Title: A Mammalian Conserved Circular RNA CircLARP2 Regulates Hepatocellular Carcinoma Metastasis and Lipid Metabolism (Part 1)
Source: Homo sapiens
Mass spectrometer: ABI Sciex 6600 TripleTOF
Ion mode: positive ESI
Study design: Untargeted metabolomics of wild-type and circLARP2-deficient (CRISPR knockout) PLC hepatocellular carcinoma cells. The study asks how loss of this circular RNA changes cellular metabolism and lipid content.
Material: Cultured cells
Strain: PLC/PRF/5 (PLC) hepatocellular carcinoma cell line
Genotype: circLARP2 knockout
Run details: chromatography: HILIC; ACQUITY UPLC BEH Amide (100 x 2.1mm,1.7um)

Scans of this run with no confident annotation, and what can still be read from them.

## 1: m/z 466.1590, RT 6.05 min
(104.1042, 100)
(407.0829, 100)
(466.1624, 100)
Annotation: Tentative composition C17H34KNO9P+. Another ion of the same compound would help confirm this. Confidence 0.89.
Annotated peaks: 407.0829 = C14H25KO9P+; 466.1624 = C17H34KNO9P+ (precursor)

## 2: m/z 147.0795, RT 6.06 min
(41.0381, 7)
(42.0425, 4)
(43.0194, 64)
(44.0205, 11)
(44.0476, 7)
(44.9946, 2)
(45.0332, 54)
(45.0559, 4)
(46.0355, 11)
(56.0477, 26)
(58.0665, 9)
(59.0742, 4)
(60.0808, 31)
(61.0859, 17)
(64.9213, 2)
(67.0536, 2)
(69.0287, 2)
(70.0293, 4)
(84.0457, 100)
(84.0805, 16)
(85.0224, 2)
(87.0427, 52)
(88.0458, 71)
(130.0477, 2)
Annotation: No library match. No confident formula. Low-mass fragments fit 84.0805 C5H10N+, 84.0457 C4H6NO+, 58.0665 C3H8N+, 45.0332 C2H5O+, 43.0194 C2H3O+, 41.0381 C3H5+. Possible markers: 84.0805 (lysine or pipecolate immonium), 84.0457 (glutamate or glutamine fragment).

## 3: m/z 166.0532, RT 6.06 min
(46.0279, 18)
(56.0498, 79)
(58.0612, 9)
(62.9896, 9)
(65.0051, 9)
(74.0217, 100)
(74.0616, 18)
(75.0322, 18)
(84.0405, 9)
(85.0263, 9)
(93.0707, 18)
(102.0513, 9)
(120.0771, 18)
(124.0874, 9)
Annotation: [M+H]+ of C5H11NO3S; best candidate, uncertain: Methionine sulfoxide, C[S+]([O-])CCC(N)C(=O)O. Confidence 0.69.
Chance of each structure for C5H11NO3S [M+H]+: Methionine sulfoxide, C[S+]([O-])CCC(N)C(=O)O (0.69); none of these (0.31)
Annotated peaks: 46.0279 = CH4NO+; 56.0498 = C3H6N+; 62.9896 = CH3OS+; 65.0051 = CH5OS+; 74.0616 = C3H8NO+

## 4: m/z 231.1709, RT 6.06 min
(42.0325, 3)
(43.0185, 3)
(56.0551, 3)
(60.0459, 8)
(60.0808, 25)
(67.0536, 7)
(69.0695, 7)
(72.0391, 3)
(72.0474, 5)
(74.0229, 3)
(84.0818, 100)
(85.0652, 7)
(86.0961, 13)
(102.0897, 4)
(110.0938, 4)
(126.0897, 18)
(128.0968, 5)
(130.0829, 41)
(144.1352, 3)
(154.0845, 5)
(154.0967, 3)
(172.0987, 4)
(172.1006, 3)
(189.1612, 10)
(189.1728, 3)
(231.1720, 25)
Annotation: Likely (5-acetamido-5-carboxypentyl)-trimethylazanium, CC(=O)NC(CCCC[N+](C)(C)C)C(=O)O (C11H23N2O3, [M]+). Likely class: Carboxylic acids and derivatives. Confidence 0.74.
Chance of each structure for C11H23N2O3 [M]+: (5-acetamido-5-carboxypentyl)-trimethylazanium, CC(=O)NC(CCCC[N+](C)(C)C)C(=O)O (0.74); none of these (0.26)
Annotated peaks: 60.0459 = C2H6NO+; 60.0808 = C3H10N+ protonated trimethylamine; 67.0536 = C5H7+; 69.0695 = C5H9+; 84.0818 = C5H10N+; 85.0652 = C5H9O+; 86.0961 = C5H12N+; 126.0897 = C7H12NO+; 189.1612 = C9H21N2O2+; 231.1720 = C11H23N2O3+ (precursor)

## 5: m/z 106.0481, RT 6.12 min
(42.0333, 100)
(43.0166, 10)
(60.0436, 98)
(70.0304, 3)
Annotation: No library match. No confident formula. Precursor loses CH2O2 to 60.0436, CH2O2 + H2O to 42.0333. Low-mass fragments fit 60.0436 C2H6NO+, 43.0166 C2H3O+, 42.0333 C2H4N+.

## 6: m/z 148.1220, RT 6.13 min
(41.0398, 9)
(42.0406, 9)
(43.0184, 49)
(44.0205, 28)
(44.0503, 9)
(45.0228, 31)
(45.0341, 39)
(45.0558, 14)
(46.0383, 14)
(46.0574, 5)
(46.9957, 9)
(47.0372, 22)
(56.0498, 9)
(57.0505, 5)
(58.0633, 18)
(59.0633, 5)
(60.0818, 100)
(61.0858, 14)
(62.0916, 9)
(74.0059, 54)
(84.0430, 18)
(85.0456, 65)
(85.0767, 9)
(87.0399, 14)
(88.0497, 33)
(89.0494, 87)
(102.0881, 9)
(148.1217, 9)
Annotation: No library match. No confident formula. Precursor loses C3H9N to 89.0494. The spectrum may be mixed.

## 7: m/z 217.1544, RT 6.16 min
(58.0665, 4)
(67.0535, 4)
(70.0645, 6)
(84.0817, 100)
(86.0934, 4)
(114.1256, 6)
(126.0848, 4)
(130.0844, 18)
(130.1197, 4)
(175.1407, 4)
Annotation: Tentative composition C10H21N2O3+. This spectrum alone may not be enough to confirm it. Confidence 0.52.
Annotated peaks: 70.0645 = C4H8N+; 84.0817 = C5H10N+

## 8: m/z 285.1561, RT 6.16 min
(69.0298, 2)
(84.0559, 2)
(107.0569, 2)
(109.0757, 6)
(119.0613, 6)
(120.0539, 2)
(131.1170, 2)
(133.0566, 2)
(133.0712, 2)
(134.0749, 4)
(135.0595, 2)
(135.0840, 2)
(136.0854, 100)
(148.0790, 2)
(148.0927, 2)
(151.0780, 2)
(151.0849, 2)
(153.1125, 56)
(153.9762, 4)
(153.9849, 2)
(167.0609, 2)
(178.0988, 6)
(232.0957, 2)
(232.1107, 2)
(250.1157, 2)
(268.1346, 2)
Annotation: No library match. Tentative formulas, best first: C12H21N4O4+ (64% of fragment height). Precursor loses C5H8O4 to 153.1125.

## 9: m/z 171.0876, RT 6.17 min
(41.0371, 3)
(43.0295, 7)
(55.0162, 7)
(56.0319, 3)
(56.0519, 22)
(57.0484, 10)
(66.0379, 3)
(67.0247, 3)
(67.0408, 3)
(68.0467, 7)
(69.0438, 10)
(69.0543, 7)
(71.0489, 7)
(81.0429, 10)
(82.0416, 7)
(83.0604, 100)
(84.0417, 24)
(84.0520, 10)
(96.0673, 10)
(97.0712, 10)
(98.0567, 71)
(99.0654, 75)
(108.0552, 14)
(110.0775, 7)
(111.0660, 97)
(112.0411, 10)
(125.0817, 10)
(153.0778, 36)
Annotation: Tentative composition C6H11N4O2+. Confidence 0.76.
Annotated peaks: 69.0438 = C3H5N2+; 71.0489 = C4H7O+; 83.0604 = C4H7N2+; 108.0552 = C5H6N3+; 111.0660 = C4H7N4+; 125.0817 = C5H9N4+; 153.0778 = C6H9N4O+

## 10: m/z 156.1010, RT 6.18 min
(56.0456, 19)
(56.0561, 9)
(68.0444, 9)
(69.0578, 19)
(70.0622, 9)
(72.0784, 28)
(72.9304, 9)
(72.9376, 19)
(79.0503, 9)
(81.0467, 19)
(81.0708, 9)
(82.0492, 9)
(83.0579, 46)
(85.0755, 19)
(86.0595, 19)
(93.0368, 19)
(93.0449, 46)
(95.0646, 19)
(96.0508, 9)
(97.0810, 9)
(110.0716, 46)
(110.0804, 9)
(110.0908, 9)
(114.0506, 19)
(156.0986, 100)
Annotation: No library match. No confident formula. Low-mass fragments fit 86.0595 C4H8NO+, 85.0755 C4H9N2+, 81.0708 C6H9+. The spectrum may be mixed.

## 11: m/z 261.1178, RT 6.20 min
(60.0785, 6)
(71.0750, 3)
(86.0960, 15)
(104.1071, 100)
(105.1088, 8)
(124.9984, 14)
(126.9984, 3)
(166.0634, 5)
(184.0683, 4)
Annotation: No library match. No confident formula. Low-mass fragments fit 104.1071 C5H14NO+. Possible markers: 104.1071 (choline). The spectrum may be mixed.

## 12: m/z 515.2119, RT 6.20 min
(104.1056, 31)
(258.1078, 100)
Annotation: Ion formula C16H41N2O12P2+; adduct and structure open. Confidence 0.95.
Annotated peaks: 104.1056 = C5H14NO+; 258.1078 = C8H21NO6P+

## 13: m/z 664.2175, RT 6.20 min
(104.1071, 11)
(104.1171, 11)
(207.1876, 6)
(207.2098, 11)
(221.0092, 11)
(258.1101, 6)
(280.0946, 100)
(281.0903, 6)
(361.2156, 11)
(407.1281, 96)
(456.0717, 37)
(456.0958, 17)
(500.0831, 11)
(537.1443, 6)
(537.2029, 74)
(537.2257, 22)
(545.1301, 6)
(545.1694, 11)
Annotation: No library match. No confident formula. Low-mass fragments fit 104.1171 C4H14N3+, 104.1071 C5H14NO+.

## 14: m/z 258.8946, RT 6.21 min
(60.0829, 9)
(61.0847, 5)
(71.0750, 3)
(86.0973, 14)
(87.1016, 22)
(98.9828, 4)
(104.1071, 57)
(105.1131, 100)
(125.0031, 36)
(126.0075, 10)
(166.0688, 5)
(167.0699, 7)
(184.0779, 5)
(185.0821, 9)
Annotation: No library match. No confident formula.

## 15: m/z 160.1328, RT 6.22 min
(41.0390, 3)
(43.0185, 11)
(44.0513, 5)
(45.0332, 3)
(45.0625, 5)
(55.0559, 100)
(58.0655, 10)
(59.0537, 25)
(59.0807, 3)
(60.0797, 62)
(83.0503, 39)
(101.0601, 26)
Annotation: Ion formula C8H18NO2+; adduct and structure open. Confidence 1.00.
Annotated peaks: 43.0185 = C2H3O+; 58.0655 = C3H8N+; 60.0797 = C3H10N+; 83.0503 = C5H7O+; 101.0601 = C5H9O2+

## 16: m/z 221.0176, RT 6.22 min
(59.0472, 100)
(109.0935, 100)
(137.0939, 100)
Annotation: Ion formula C5H11NaO6P+; adduct and structure open. Possibly formed in the source. Some main peaks are unassigned, so the spectrum may be mixed.

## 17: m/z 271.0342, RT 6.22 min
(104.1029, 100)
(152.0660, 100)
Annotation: Ion formula C8H12N2NaO5S+; adduct and structure open. Another ion of the same compound would help confirm this. Some main peaks are unassigned, so the spectrum may be mixed.

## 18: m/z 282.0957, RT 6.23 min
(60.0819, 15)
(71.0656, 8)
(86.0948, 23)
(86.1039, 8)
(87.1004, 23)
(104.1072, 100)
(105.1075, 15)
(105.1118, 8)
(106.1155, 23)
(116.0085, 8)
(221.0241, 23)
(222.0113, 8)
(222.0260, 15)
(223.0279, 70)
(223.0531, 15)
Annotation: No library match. No confident formula. Low-mass fragments fit 104.1072 C5H14NO+, 86.0948 C5H12N+, 60.0819 C3H10N+. Possible markers: 104.1072 (choline), 86.0948 (leucine or isoleucine immonium).

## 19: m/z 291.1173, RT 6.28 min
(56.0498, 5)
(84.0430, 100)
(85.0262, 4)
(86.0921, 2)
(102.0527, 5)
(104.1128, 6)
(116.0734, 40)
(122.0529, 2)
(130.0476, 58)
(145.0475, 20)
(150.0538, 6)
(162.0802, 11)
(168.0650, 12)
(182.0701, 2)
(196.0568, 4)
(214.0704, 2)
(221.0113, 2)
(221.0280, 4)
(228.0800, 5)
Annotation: C11H19N2O7+; most likely C11H18N2O7 as [M+H]+. No structure assigned. A better scan would help confirm this. Confidence 0.93.
Chance of each structure for C11H18N2O7 [M+H]+: COC(=O)CCC(NC(=O)CCC(N)C(=O)O)C(=O)O (in silico) (0.20); none of these (0.80)
Annotated peaks: 56.0498 = C3H6N+; 84.0430 = C4H6NO+; 150.0538 = C8H8NO2+; 168.0650 = C8H10NO3+
